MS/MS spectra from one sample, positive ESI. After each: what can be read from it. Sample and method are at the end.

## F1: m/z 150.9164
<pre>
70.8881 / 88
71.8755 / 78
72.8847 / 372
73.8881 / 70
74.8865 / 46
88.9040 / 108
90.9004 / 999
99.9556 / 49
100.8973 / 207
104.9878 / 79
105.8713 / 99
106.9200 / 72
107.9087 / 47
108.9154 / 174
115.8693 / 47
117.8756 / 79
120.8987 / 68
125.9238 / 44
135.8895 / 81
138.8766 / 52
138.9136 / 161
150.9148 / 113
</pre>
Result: Reads as inorganic or metal-containing ion. It comes off at 9.9 min.

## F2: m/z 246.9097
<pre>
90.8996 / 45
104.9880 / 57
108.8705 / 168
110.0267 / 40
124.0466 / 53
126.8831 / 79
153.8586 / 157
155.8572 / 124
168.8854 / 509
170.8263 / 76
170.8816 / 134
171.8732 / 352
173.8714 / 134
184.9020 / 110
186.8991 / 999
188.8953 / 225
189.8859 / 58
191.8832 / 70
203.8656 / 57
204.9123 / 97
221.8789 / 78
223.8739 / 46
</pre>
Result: Reads as inorganic or metal-containing ion. It comes off at 9.9 min.

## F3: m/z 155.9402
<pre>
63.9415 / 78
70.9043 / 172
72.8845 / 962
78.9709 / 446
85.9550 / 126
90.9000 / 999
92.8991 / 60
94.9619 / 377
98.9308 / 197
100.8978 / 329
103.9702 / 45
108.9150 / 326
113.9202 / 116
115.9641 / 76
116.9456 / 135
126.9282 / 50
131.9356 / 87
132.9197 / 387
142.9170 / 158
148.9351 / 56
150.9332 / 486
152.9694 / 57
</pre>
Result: Reads as inorganic or metal-containing ion. It comes off at 10.0 min.

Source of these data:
MS platform: impact HD
Study design: Human gut bacteria were grown anaerobically in diluted BHI supplemented with coffee extract or a chemical mixture to study microbial biotransformation. Cultures of four species are compared with uninoculated medium controls and unsupplemented cultures.
Run details: time: 48 h; medium: diluted BHI; run type: medium control; extract: 50% methanol-water; treatment: coffee extract; setting: anaerobic
Study: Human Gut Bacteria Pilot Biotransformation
